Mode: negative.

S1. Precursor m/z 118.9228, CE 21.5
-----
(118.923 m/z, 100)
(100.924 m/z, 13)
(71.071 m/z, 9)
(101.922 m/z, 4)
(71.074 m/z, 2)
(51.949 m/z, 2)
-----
Likely inorganic or metal-containing ion. The spectrum may be mixed. RT 21.0 min.

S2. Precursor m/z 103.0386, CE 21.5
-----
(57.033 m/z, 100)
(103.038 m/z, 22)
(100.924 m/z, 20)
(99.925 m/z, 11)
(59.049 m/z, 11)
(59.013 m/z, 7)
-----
Mass differences fit CO2 to 59.049, CH2O2 to 57.033. RT 21.0 min.

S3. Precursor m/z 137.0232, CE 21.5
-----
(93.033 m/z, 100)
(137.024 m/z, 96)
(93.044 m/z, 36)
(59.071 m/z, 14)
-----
Likely inorganic or metal-containing ion. This scan alone may not settle the call. The spectrum may be mixed. RT 21.0 min.

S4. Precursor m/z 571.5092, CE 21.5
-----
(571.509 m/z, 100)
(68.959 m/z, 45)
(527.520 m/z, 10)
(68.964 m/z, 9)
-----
Best ion formula, uncertain: C38H67O3-. This scan alone may not settle the call. RT 21.0 min.

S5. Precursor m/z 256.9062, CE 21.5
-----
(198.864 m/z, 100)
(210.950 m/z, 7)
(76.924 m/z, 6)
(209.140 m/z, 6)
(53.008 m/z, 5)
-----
Likely inorganic or metal-containing ion. RT 21.0 min.

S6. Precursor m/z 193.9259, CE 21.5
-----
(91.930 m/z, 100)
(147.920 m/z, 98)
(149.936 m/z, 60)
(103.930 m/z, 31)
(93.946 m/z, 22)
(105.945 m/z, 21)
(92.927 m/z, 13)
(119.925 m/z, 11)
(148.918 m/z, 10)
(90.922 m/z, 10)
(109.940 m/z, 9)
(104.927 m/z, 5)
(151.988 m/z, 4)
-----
Likely inorganic or metal-containing ion. RT 21.1 min.

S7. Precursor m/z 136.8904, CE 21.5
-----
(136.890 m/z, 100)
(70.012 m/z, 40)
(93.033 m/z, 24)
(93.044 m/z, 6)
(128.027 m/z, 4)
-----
Likely inorganic or metal-containing ion. This scan alone may not settle the call. The spectrum may be mixed. RT 21.1 min.

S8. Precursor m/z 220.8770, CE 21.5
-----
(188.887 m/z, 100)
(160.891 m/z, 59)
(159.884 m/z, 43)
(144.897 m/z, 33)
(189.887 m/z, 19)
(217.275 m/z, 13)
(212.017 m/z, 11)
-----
Likely inorganic or metal-containing ion. RT 21.1 min.

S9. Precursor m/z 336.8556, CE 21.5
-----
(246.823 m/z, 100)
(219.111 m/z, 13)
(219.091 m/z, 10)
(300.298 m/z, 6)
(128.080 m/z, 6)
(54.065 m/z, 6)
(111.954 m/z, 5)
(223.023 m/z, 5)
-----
Likely inorganic or metal-containing ion. This scan alone may not settle the call. RT 21.1 min.

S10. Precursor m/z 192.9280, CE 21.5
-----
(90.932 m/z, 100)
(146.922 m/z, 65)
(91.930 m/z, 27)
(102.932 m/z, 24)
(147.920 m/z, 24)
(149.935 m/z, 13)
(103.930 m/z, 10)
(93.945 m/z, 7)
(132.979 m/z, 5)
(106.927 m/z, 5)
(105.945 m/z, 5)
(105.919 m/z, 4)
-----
Likely inorganic or metal-containing ion. RT 21.1 min.

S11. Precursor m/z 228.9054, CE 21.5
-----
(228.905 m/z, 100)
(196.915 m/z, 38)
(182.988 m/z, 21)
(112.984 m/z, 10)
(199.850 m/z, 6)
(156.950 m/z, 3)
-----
Likely inorganic or metal-containing ion. RT 21.1 min.

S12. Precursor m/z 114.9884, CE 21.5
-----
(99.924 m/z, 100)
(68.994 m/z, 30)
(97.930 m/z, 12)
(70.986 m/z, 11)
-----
Likely inorganic or metal-containing ion. This scan alone may not settle the call. The spectrum may be mixed. RT 21.1 min.

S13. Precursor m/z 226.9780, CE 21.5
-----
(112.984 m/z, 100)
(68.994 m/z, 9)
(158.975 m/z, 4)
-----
Likely inorganic or metal-containing ion. This scan alone may not settle the call. RT 21.1 min.

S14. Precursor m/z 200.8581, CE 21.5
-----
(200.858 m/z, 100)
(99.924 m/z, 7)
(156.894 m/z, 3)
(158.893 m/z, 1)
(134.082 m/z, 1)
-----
Likely inorganic or metal-containing ion. RT 21.1 min.

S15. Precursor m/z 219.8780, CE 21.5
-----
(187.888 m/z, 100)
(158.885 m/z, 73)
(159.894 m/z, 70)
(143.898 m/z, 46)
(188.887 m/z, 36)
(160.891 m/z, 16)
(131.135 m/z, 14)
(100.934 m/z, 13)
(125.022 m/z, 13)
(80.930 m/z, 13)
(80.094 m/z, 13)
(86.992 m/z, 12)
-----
Likely inorganic or metal-containing ion. RT 21.1 min.

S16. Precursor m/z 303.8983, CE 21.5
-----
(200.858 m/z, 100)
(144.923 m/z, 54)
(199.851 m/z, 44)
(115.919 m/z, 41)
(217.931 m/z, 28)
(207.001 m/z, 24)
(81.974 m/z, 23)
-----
Likely inorganic or metal-containing ion. RT 21.1 min.

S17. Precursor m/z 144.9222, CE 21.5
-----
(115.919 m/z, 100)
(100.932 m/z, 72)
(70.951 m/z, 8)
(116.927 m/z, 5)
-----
Likely inorganic or metal-containing ion. RT 21.1 min.

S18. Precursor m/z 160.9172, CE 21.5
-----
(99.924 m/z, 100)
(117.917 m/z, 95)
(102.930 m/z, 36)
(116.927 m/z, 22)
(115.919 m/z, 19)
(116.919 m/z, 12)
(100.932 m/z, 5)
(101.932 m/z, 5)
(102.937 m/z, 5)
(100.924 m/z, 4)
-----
Likely inorganic or metal-containing ion. The spectrum may be mixed. RT 21.1 min.

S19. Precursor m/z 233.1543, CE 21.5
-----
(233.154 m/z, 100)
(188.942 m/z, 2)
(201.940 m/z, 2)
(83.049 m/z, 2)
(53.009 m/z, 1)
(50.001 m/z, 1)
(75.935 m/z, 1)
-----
Likely inorganic or metal-containing ion. This scan alone may not settle the call. RT 21.1 min.

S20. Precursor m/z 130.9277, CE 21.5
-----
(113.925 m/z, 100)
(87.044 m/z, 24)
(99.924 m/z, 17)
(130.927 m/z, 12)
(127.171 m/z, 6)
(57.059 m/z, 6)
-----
Likely inorganic or metal-containing ion. RT 21.1 min.

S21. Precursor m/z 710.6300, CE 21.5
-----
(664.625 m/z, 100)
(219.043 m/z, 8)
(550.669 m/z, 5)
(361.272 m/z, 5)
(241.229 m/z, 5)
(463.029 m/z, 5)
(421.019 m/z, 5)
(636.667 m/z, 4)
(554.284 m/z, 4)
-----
Best ion formula, uncertain: C43H84NO6-. RT 21.1 min.
Peak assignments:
- 664.625: C42H82NO4-

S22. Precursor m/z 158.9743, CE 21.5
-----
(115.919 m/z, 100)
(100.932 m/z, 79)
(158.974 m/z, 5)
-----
Likely inorganic or metal-containing ion. RT 21.1 min.

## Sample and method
Organism or sample type: Solanum lycopersicum
Mass spectrometer: Thermo Q Exactive Plus Orbitrap
Treatment: control (no waterlogging)
Strain: Moneymaker
Extract: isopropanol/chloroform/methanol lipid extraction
Material: roots
Method: C30 reversed phase, negative mode
Run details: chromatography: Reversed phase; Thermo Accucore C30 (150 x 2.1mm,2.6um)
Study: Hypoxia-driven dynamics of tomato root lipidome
